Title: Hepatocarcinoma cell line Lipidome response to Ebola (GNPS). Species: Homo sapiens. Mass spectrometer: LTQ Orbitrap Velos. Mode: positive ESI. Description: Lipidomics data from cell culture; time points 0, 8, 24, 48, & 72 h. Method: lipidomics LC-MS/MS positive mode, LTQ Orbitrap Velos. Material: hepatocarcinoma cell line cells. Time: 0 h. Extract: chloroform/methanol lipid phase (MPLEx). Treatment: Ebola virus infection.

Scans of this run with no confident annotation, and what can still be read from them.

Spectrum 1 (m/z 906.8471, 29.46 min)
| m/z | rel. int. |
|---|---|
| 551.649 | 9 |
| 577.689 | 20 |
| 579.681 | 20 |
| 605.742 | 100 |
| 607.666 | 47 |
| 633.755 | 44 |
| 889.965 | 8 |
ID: Tentative composition C57H112NO6+.

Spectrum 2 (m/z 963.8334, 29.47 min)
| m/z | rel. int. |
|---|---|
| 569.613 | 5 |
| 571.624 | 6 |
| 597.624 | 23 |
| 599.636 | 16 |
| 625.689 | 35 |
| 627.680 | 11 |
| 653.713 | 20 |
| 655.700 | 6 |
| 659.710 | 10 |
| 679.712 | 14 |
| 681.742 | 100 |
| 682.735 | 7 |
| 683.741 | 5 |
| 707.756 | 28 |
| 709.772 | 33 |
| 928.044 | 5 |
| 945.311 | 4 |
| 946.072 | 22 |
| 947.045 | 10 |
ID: Tentative composition C61H112NaO6+. A better scan would help confirm this.

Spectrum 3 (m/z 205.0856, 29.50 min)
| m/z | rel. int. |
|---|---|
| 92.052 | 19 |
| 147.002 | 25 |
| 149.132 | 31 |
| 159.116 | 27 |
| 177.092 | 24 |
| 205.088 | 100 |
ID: Tentative composition C12H13O3+. A better scan would help confirm this.

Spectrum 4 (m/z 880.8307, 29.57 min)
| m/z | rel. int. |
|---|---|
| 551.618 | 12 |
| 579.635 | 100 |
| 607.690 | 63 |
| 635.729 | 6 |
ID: Ion formula C55H110NO6+; adduct and structure open. A better scan would help confirm this.

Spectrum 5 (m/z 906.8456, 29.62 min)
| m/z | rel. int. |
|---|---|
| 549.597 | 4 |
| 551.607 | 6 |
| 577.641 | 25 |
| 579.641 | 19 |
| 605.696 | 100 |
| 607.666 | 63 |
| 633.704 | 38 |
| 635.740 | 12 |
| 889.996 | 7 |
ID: Likely formula C57H108O6 ([M+NH4]+, ion C57H112NO6+).

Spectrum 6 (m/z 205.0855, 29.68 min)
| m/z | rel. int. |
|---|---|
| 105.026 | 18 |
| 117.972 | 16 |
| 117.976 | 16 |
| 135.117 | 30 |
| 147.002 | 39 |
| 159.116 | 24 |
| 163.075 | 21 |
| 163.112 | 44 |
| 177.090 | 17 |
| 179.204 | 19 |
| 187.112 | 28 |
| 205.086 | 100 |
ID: Tentative composition C12H13O3+. A better scan would help confirm this.

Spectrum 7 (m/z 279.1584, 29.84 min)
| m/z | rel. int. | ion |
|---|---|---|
| 149.023 | 100 | C8H5O3+ (C8H18O lost) |
| 279.155 | 13 |  |
ID: Likely formula C16H22O4 ([M+H]+, ion C16H23O4+). (p = 0.79).
Ranked candidates for C16H22O4 [M+H]+: Dibutyl phthalate, CCCCOC(=O)c1ccccc1C(=O)OCCCC 0.27; Diisobutyl phthalate, CC(C)COC(=O)c1ccccc1C(=O)OCC(C)C 0.06; Octyl hydrogen phthalate, CCCCCCCCOC(=O)c1ccccc1C(=O)O 0.05; other 0.62

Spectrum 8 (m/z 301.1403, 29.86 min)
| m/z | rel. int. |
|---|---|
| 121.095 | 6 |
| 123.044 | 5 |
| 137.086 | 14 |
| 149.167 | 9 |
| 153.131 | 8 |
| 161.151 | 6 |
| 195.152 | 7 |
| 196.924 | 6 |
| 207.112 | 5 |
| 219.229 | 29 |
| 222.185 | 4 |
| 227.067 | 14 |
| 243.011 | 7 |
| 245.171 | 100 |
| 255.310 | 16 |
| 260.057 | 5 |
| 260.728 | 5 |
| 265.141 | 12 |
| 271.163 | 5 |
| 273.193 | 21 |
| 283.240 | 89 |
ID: Tentative composition C16H22NaO4+. A better scan would help confirm this. Much of the strong signal is not assigned to this ion.

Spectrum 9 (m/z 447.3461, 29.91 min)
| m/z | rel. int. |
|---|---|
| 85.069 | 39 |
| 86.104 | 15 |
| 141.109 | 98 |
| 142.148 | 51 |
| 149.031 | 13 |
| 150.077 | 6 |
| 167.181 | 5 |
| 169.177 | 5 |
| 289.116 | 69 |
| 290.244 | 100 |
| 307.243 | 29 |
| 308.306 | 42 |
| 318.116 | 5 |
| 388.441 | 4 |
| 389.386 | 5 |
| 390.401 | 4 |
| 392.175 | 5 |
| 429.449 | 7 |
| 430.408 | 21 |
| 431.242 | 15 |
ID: Tentative composition C28H47O4+. Much of the strong signal is not assigned to this ion.

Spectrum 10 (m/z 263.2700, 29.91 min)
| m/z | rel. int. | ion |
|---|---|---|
| 104.992 | 22 |  |
| 132.138 | 100 | C7H18NO+ (C7H17NO lost) |
ID: Tentative composition C14H35N2O2+. (p = 0.74)

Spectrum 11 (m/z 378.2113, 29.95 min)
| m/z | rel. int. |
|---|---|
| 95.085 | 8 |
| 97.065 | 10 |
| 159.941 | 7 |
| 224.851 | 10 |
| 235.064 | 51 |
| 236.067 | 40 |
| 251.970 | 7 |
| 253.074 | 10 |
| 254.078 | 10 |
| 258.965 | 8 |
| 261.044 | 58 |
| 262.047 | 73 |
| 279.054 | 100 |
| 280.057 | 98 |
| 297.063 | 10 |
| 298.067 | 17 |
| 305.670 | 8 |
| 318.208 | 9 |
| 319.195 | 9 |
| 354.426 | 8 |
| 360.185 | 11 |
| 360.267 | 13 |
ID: Small ions: 97.065 C6H9O+, 95.085 C7H11+.

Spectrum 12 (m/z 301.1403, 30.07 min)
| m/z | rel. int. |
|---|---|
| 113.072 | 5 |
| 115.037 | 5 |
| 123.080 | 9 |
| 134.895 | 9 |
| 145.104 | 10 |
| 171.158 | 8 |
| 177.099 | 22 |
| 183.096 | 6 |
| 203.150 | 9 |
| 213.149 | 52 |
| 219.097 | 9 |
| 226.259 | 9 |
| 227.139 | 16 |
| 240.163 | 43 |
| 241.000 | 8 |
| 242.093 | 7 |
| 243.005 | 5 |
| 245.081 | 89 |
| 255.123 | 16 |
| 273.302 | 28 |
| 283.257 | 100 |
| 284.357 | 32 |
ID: Ion formula C16H22NaO4+; adduct and structure open. This ion alone may not settle the call. Much of the strong signal is not assigned to this ion.

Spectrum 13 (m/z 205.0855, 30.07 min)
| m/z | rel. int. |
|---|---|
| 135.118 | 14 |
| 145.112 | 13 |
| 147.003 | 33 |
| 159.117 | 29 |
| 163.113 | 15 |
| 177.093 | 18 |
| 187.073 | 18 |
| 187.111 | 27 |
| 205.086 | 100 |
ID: Tentative composition C12H13O3+. A better scan would help confirm this.

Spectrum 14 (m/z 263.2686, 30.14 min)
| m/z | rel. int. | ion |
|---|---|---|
| 104.992 | 18 |  |
| 132.138 | 100 | C7H18NO+ (C7H17NO lost) |
ID: Tentative composition C14H35N2O2+. (p = 0.74)

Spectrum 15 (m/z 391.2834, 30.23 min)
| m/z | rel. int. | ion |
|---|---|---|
| 113.060 | 14 | C6H9O2+ |
| 123.080 | 5 | C8H11O+ |
| 149.023 | 100 | C8H5O3+ |
| 150.027 | 48 |  |
| 200.865 | 4 |  |
| 261.970 | 4 |  |
ID: Tentatively Dioctyl Phthalate, CCCCCCCCOC(=O)c1ccccc1C(=O)OCCCCCCCC or a related isomer (C24H38O4, [M+H]+). Class: Benzene and substituted derivatives. (p = 0.58).
Ranked candidates for C24H38O4 [M+H]+: Dioctyl Phthalate, CCCCCCCCOC(=O)c1ccccc1C(=O)OCCCCCCCC 0.08; Di-n-2-propylpentylphthalate, CCCC(CCC)COC(=O)c1ccccc1C(=O)OCC(CCC)CCC 0.07; Diisooctyl phthalate, CC(C)CCCCCOC(=O)c1ccccc1C(=O)OCCCCCC(C)C 0.07; other 0.78
